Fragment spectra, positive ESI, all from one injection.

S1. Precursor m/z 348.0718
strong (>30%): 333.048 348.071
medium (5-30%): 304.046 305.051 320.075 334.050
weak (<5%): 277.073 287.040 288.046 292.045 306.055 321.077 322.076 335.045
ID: Ranked ion formulas (unconfirmed): C20H14NO3S+ (score 0.23, explains 87%). Losses from the precursor: CO to 320.075. Observed at 278 s.

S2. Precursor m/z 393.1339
strong (>30%): 291.103 [C19H15O3+ (C4H6O3 lost)] 305.120 [C20H17O3+ (C3H4O3 lost)] 315.103 [C21H15O3+ (C2H6O3 lost)] 333.114 [C21H17O4+ (C2H4O2 lost)]
medium (5-30%): 262.102 277.124 [C19H17O2+ (C4H4O4 lost)] 278.125 287.107 [C20H15O2+ (C3H6O4 lost)] 290.094 292.107 300.075 306.120 316.106 357.116 [C23H17O4+ (2 H2O lost)]
ID: Ion formula probably C23H21O6+. Observed at 236 s.

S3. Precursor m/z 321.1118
strong (>30%): 279.099 [C18H15O3+ (C2H2O lost)] 291.106 303.102 [C20H15O3+ (H2O lost)]
medium (5-30%): 232.089 245.094 [C18H13O+ (C2H4O3 lost)] 247.096 248.081 260.089 273.100 276.093 288.081 290.106 304.101 321.114
ID: Composition C20H17O4+; not identified further. This scan alone may not settle the call. Observed at 243 s.

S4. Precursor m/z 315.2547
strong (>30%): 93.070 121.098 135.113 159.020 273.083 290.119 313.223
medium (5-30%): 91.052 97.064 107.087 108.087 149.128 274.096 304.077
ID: Ion formula probably C18H35O4+. This scan alone may not settle the call. Some main peaks are unassigned, so the spectrum may be mixed. Observed at 283 s.

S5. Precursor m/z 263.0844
strong (>30%): 167.061 [C11H7N2+ (C5H4O2 lost)] 185.072
medium (5-30%): 140.047 168.062 186.073 263.082 [C16H11N2O2+ (precursor)]
weak (<5%): 91.053 130.124 177.006 195.065 213.064 232.083 244.071 261.084
ID: [M+H]+ of C16H10N2O2; best candidate, uncertain: furan-2-yl(9H-pyrido[3,4-b]indol-1-yl)methanone, O=C(c1ccco1)c1nccc2c1[nH]c1ccccc12. Observed at 230 s.
Ranked candidates for C16H10N2O2 [M+H]+: furan-2-yl(9H-pyrido[3,4-b]indol-1-yl)methanone, O=C(c1ccco1)c1nccc2c1[nH]c1ccccc12 0.66 | furan-2-yl(pyrrolo[1,2-a]quinoxalin-4-yl)methanone, O=C(c1ccco1)c1nc2ccccc2n2cccc12 0.03 | not listed 0.31

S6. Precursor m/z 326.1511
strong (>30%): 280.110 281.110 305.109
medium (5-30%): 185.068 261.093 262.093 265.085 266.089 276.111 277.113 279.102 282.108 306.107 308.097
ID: Composition C18H20N3O3+; not identified further. This scan alone may not settle the call. Some main peaks are unassigned, so the spectrum may be mixed. Observed at 232 s.

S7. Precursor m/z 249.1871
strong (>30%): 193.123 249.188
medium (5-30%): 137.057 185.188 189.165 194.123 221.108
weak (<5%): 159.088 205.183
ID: Losses from the precursor: C4H8 to 193.123, C2H4O2 to 189.165. Observed at 257 s.

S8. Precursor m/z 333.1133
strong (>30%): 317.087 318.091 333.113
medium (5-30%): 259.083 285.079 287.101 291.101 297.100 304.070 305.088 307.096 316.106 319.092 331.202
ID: Ion formula probably C21H17O4+. This scan alone may not settle the call. Observed at 270 s.

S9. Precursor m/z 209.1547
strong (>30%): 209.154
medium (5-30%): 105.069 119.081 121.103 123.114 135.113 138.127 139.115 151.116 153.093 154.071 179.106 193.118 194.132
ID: Ion formula probably C13H21O2+. This scan alone may not settle the call. Observed at 252 s.

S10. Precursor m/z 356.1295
strong (>30%): 356.130 [C23H18NO3+ (precursor)]
medium (5-30%): 323.096 324.100 [C22H14NO2+ (CH4O lost)] 341.106 342.109
weak (<5%): 282.127 [C21H16N+ (C2H2O3 lost)] 306.091 [C22H12NO+ (CH6O2 lost)] 308.077 310.125 [C22H16NO+ (CH2O2 lost)] 311.120 313.109 322.091 325.104 340.100 [C22H14NO3+ (CH4 lost)]
ID: Ion formula probably C23H18NO3+. Observed at 273 s.

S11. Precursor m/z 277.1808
strong (>30%): 235.171 [C15H23O2+ (C2H2O lost)] 277.182 [C17H25O3+ (precursor)]
medium (5-30%): 159.108 179.106 [C11H15O2+ (C6H10O lost)] 217.160 [C15H21O+ (C2H4O2 lost)] 219.141 221.119 [C13H17O3+ (C4H8 lost)] 236.174
weak (<5%): 129.069 131.083 145.095 177.088 180.110 220.150
ID: Likely formula C17H24O3 ([M+H]+, ion C17H25O3+). This scan alone may not settle the call. Observed at 263 s.
Ranked candidates for C17H24O3 [M+H]+: (2,6-ditert-butyl-4-formylphenyl) acetate, CC(=O)Oc1c(C(C)(C)C)cc(C=O)cc1C(C)(C)C 0.10 | not listed 0.90

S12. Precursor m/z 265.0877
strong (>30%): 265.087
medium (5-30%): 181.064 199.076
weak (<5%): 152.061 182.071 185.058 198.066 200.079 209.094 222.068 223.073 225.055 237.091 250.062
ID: Probably not a sample metabolite as such: calcium adduct ion, CaC11H17N2O3+. Observed at 242 s.

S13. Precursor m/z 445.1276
strong (>30%): 279.107 291.101 303.104 [C20H15O3+ (C4H7NaO4 lost)]
medium (5-30%): 95.006 225.122 236.152 275.110 292.107 293.121 315.095 317.085 321.106 [C18H18NaO4+ (C6H4O3 lost)] 359.095 [C22H15O5+ (C2H7NaO2 lost)] 409.107
ID: Ion formula probably C24H22NaO7+. This ion alone may not settle the call. Observed at 243 s.

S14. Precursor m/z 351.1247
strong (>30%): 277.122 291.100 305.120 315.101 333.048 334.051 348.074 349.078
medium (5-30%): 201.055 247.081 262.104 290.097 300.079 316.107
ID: Ion formula probably C21H19O5+. Some main peaks are unassigned, so the spectrum may be mixed. Observed at 231 s.

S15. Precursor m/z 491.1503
strong (>30%): 319.098 [C20H15O4+ (C11H8O2 lost)] 473.139 [C31H21O5+ (H2O lost)] 474.143 491.152 [C31H23O6+ (precursor)]
medium (5-30%): 145.062 173.060 [C11H9O2+] 303.108 318.086 320.102 445.142 [C30H21O4+ (CH2O2 lost)] 456.135 458.120 476.120 477.124
ID: Likely formula C31H22O6 ([M+H]+, ion C31H23O6+). This scan alone may not settle the call. Observed at 259 s.

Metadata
Organism: Streptomyces sp. QL37
Instrument: microTOF LC
Preparation in this study: Culture extracts diluted 1:10 and analysed by microTOF LC-MS; media controls diluted 1:10 or 1:100.
Genotype: overexpression of lugOII under ermE promoter
Medium: R5 medium
Data set: Streptomyces species QL37 standards
Tags: standards, pure compounds
